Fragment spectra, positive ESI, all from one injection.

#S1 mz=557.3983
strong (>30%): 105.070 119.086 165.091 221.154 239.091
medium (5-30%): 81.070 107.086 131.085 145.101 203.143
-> Small ions: 145.101 C11H13+, 131.085 C10H11+, 119.086 C9H11+, 107.086 C8H11+, 105.070 C8H9+, 81.070 C6H9+. Candidate ion formulas, none certain: C31H58O6P+, score 0.26; C30H57N2O5S+, score 0.19. Retention 5.8 min.

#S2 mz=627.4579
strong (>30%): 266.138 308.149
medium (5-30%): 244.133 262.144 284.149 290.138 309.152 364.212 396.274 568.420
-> Best ion formula, uncertain: C34H63N2O8+. Estimated probability 0.56. Retention 5.8 min.
Peak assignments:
  244.133 C15H18NO2+
  262.144 C15H20NO3+
  266.138 C14H20NO4+
  284.149 C14H22NO5+
  290.138 C16H20NO4+
  308.149 C16H22NO5+
  396.274 C22H38NO5+
  568.420 C32H58NO7+ (C2H5NO lost)

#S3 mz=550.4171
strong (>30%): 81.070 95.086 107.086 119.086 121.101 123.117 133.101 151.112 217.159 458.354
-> Small ions: 151.112 C10H15O+, 133.101 C10H13+, 123.117 C9H15+, 121.101 C9H13+, 119.086 C9H11+, 107.086 C8H11+, 95.086 C7H11+, 81.070 C6H9+. Retention 5.8 min.

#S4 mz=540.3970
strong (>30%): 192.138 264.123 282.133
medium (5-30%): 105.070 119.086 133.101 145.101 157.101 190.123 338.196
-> Small ions: 157.101 C12H13+, 145.101 C11H13+, 133.101 C10H13+, 119.086 C9H11+, 105.070 C8H9+. Retention 5.8 min.

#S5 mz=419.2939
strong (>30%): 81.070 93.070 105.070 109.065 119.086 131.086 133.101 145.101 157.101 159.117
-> Best ion formula, uncertain: C29H39O2+. Estimated probability 0.64. Retention 5.9 min.
Peak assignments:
  81.070 C6H9+
  93.070 C7H9+
  105.070 C8H9+
  109.065 C7H9O+
  119.086 C9H11+
  131.086 C10H11+
  133.101 C10H13+
  145.101 C11H13+
  157.101 C12H13+
  159.117 C12H15+

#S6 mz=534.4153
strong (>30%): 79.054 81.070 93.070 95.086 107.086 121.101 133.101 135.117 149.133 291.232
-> Best ion formula, uncertain: C32H56NO5+. Estimated probability 0.84. Retention 5.9 min.
Peak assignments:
  79.054 C6H7+
  81.070 C6H9+
  93.070 C7H9+
  95.086 C7H11+
  107.086 C8H11+
  121.101 C9H13+
  133.101 C10H13+
  135.117 C10H15+
  149.133 C11H17+
  291.232 C19H31O2+

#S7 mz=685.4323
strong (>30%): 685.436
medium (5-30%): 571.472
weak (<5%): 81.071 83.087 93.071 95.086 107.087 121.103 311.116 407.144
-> Best ion formula, uncertain: C42H63NaO4P+. Another ion of the same compound would help confirm this. Retention 5.9 min.

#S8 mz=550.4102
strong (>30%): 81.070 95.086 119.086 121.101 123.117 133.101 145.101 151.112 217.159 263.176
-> [M+NH4]+ of C32H52O6; a weak lead is alisol A 24-acetate, CC(=O)OC(C(O)CC(C)C1=C2CC(O)C3C4(C)CCC(=O)C(C)(C)C4CCC3(C)C2(C)CC1)C(C)(C)O or something close to it. Likely class: Prenol lipids. Estimated probability 0.51. Retention 5.9 min.
Candidates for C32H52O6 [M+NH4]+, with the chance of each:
  0.19 alisol A 24-acetate, CC(=O)OC(C(O)CC(C)C1=C2CC(O)C3C4(C)CCC(=O)C(C)(C)C4CCC3(C)C2(C)CC1)C(C)(C)O
  0.81 something else
Peak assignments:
  81.070 C6H9+
  95.086 C7H11+
  119.086 C9H11+
  121.101 C9H13+
  123.117 C9H15+
  133.101 C10H13+
  145.101 C11H13+
  151.112 C10H15O+
  217.159 C15H21O+

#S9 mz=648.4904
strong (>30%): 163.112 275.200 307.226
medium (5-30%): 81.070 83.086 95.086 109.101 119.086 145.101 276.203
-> Small ions: 145.101 C11H13+, 119.086 C9H11+, 109.101 C8H13+, 95.086 C7H11+, 83.086 C6H11+, 81.070 C6H9+. Retention 5.9 min.

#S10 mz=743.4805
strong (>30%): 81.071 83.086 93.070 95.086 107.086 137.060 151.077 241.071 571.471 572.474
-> Best ion formula, uncertain: C38H73NaO10P+. The call may need more than this one scan. Estimated probability 0.63. Retention 5.9 min.
Peak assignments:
  81.071 C6H9+
  83.086 C6H11+
  93.070 C7H9+
  95.086 C7H11+
  107.086 C8H11+
  137.060 C8H9O2+
  241.071 C11H13O6+

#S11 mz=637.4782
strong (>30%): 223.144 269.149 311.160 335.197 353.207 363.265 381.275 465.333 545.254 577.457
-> Precursor loses C2H4O2 to 577.457. Retention 6.0 min.

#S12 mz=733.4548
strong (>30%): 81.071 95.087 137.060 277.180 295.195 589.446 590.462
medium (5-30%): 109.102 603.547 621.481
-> Unknown. Retention 6.0 min.

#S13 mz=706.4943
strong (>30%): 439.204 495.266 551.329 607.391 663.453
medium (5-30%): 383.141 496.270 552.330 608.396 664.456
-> Candidate ion formulas, none certain: C37H74NO7P2+, score 0.27. Retention 6.0 min.

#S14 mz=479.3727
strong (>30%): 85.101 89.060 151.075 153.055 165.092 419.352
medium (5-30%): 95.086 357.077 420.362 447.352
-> Best ion formula, uncertain: C29H51O5+. A better scan would help confirm this. Estimated probability 0.76. Retention 6.1 min.
Peak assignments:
  85.101 C6H13+
  95.086 C7H11+
  151.075 C9H11O2+
  153.055 C8H9O3+
  165.092 C10H13O2+
  419.352 C27H47O3+ (C2H4O2 lost)
  420.362 C27H48O3+•

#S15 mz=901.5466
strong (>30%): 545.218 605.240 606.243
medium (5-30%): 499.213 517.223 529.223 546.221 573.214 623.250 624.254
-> Ion C55H73N4O7+, likely [M+H]+ of C55H72N4O7; structure open. Estimated probability 0.80. Retention 6.1 min.
Candidates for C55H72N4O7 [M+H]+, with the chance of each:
  0.30 C=Cc1c(C)c2cc3nc(c4c5[nH]c(cc6nc(cc1[nH]2)C(C=O)=C6CC)c(C)c5C(=O)C4(O)C(=O)OC)C(CCC(=O)OCC=C(C)CCCC(C)CCCC(C)CCCC(C)C)C3C
  0.70 something else
Peak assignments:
  545.218 C33H29N4O4+
  573.214 C34H29N4O5+
  605.240 C35H33N4O6+
  623.250 C35H35N4O7+

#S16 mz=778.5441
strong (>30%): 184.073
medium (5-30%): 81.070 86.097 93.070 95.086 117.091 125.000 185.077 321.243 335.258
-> Small ions: 117.091 C6H13O2+, 95.086 C7H11+, 93.070 C7H9+, 86.097 C5H12N+, 81.070 C6H9+. Retention 6.1 min.

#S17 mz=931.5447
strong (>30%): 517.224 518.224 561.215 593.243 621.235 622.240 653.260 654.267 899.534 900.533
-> No annotation. Retention 6.1 min.

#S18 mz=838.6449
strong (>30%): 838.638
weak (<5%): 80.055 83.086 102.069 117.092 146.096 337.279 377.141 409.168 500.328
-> No confident match or formula. Retention 6.1 min.

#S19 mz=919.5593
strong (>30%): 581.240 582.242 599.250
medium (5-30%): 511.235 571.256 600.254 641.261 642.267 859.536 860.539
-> Ion C55H75N4O8+, likely [M+H]+ of C55H74N4O8; structure open. A better scan would help confirm this. Estimated probability 0.71. Retention 6.1 min.
Peak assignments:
  571.256 C32H35N4O6+
  581.240 C33H33N4O6+
  599.250 C33H35N4O7+
  641.261 C35H37N4O8+
  642.267 C35H38N4O8+•
  859.536 C53H71N4O6+ (C2H4O2 lost)

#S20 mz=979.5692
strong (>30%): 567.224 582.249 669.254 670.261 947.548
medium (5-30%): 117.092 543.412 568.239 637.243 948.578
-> No confident match or formula. Retention 6.1 min.

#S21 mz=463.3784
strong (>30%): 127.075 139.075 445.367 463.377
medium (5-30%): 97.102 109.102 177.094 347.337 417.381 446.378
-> Ion C29H51O4+, likely [M+H]+ of C29H50O4; structure open. Estimated probability 0.87. Retention 6.1 min.
Candidates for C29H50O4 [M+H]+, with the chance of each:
  0.15 Alpha-Tocospiro A, CC(=O)C1(O)C(C)=C(C)C(=O)C12CCC(C)(CCCC(C)CCCC(C)CCCC(C)C)O2
  0.09 CC(=O)C12OC(C)(CCCC(C)CCCC(C)CCCC(C)C)CCC1(O)C(=O)C(C)=C2C
  0.05 CC1=C(CCC(C)(O)CCCC(C)CCCC(C)CCCC(C)C)C(=O)C2(C)OC2(C)C1=O
  0.04 CC1=C(C)C(=O)C2(C)OC(C)(CCCC(C)CCCC(C)CCCC(C)C)CCC2(O)C1=O
  0.04 CC1=C(C)C(=O)C2(CCC(C)(O)CCCC(C)CCCC(C)CCCC(C)C)OC2(C)C1=O
  0.63 something else
Peak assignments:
  97.102 C7H13+
  127.075 C7H11O2+
  139.075 C8H11O2+
  445.367 C29H49O3+ (H2O lost)
  463.377 precursor

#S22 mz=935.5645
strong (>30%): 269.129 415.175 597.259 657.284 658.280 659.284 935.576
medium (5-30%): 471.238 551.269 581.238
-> Not annotated. Retention 6.1 min.

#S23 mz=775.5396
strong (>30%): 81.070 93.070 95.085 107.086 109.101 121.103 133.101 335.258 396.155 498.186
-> Small ions: 133.101 C10H13+, 109.101 C8H13+, 107.086 C8H11+, 95.085 C7H11+, 93.070 C7H9+, 81.070 C6H9+. Retention 6.2 min.

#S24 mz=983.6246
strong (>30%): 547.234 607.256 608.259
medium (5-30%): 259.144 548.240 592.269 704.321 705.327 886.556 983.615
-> No confident match or formula. Retention 6.2 min.

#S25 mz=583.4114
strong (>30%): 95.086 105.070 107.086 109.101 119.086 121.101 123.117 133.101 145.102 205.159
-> Candidate ion formulas, none certain: C35H55N2O5+, score 0.64. Under C35H55N2O5+: fragments: 205.159 C14H21O+, 145.102 C11H13+, 133.101 C10H13+, 123.117 C9H15+, 121.101 C9H13+, 119.086 C9H11+, 109.101 C8H13+, 107.086 C8H11+, 105.070 C8H9+, 95.086 C7H11+. Retention 6.2 min.

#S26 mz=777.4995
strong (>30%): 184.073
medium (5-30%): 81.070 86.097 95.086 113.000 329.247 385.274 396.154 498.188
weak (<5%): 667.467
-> Small ions: 95.086 C7H11+, 81.070 C6H9+. Retention 6.2 min.

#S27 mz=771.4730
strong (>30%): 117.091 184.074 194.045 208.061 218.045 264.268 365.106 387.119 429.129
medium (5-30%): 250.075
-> Small ions: 117.091 C6H13O2+. Retention 6.3 min.

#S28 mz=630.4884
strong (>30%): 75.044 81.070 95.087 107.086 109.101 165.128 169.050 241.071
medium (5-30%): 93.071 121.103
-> Small ions: 165.128 C11H17O+, 109.101 C8H13+, 107.086 C8H11+, 81.070 C6H9+, 75.044 C3H7O2+. Retention 6.3 min.

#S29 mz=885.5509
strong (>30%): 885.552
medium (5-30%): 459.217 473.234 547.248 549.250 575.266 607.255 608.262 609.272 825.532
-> Best ion formula, uncertain: C55H73N4O6+. Likely class: Tetrapyrroles and derivatives. Estimated probability 0.75. Retention 6.3 min.
Candidates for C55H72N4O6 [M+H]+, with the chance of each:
  0.15 Pheophytin-b, C=Cc1c(C)c2cc3nc(c4c5[nH]c(cc6nc(cc1[nH]2)C(C=O)=C6CC)c(C)c5C(=O)C4C(=O)OC)C(CCC(=O)OCC=C(C)CCCC(C)CCCC(C)CCCC(C)C)C3C
  0.06 CC=C1c2cc3[nH]c4c(c3C)C(=O)C(C(=O)OC)=c4c3nc(cc4[nH]c(cc(n2)C1C)c(=C(C)O)c4C)C(C)C3CCC(=O)OCC=C(C)CCCC(C)CCCC(C)CCC=C(C)C
  0.05 C=CC1=C(C)C2=NC1=CC1=NC(=CC3=C(C)C4C(=O)C(C(=O)OC)C(=C5NC(=C2)C(C)C5CCC(=O)OCC=C(C)CCCC(C)CCCC(C)CCCC(C)C)C4=N3)C(CC)=C1C=O
  0.04 C=CC1=C(CO)c2cc3[nH]c(cc4nc(c5c6[nH]c(cc1n2)c(C)c6C(O)=C5C(=O)OC)C(CCC(=O)OCC=C(C)CCCC(C)CCCC(C)CCCC(C)C)C4C)c(C)c3C=C
  0.04 C=CC1=C(C)c2cc3[nH]c(c4c5nc(cc6[nH]c(cc1n2)c(C=O)c6CC)C(C)=C5C(=O)C4C(=O)OC)C(CCC(=O)OCC=C(C)CCCC(C)CCCC(C)CCCC(C)C)C3C
  0.66 something else
Peak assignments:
  547.248 C36H35O5+
  549.250 C33H33N4O4+
  575.266 C35H35N4O4+
  607.255 C35H35N4O6+
  608.262 C35H36N4O6+•
  609.272 C35H37N4O6+
  825.532 C53H69N4O4+ (C2H4O2 lost)
  885.552 precursor

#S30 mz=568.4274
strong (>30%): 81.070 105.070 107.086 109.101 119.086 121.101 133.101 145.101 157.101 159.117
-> Small ions: 159.117 C12H15+, 157.101 C12H13+, 145.101 C11H13+, 133.101 C10H13+, 121.101 C9H13+, 119.086 C9H11+, 109.101 C8H13+, 107.086 C8H11+, 105.070 C8H9+, 81.070 C6H9+. Retention 6.3 min.

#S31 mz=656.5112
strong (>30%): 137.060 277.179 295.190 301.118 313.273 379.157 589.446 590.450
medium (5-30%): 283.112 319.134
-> Ion C37H70NO8+, likely [M+NH4]+ of C37H66O8; structure open. Estimated probability 0.79. Retention 6.3 min.
Peak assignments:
  137.060 C8H9O2+
  277.179 C17H25O3+
  295.190 C17H27O4+
  313.273 C19H37O3+
  589.446 C36H61O6+ (CH9NO2 lost)

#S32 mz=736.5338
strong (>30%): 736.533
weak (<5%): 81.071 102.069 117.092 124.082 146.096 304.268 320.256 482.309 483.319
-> Ion C40H75NNaO9+, likely [M+Na]+ of C40H75NO9; structure open. Likely class: Sphingolipids. Estimated probability 0.87. Retention 6.3 min.
Peak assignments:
  81.071 C6H9+
  117.092 C6H13O2+
  320.256 C18H35NNaO2+
  482.309 C24H45NNaO7+
  736.533 precursor

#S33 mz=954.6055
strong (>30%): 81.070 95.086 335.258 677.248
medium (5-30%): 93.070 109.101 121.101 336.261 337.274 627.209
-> Best ion formula, uncertain: C49H90NNaO13P+. Another ion of the same compound would help confirm this. Estimated probability 0.68. Retention 6.3 min.
Peak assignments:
  81.070 C6H9+
  93.070 C7H9+
  95.086 C7H11+
  109.101 C8H13+
  121.101 C9H13+
  335.258 C21H35O3+
  337.274 C21H37O3+

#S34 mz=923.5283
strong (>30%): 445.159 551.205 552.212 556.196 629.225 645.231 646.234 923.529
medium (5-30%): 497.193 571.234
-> Ion C55H72N4NaO7+, likely [M+Na]+ of C55H72N4O7; structure open. Another ion of the same compound would help confirm this. Estimated probability 0.71. Retention 6.4 min.
Peak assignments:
  445.159 C34H21O+
  629.225 C36H34N2NaO7+
  645.231 C35H34N4NaO7+
  923.529 precursor

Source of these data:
Source: Zea mays
MS platform: Q-Exactive
Study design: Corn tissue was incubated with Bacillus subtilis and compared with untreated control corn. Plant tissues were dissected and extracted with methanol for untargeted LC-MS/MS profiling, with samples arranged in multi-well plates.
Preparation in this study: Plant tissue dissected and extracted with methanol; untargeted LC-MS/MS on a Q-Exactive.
Extract: methanol
Material: corn plant tissue
Treatment: untreated control
Title: Corn-Bacillus Interaction V
Tags: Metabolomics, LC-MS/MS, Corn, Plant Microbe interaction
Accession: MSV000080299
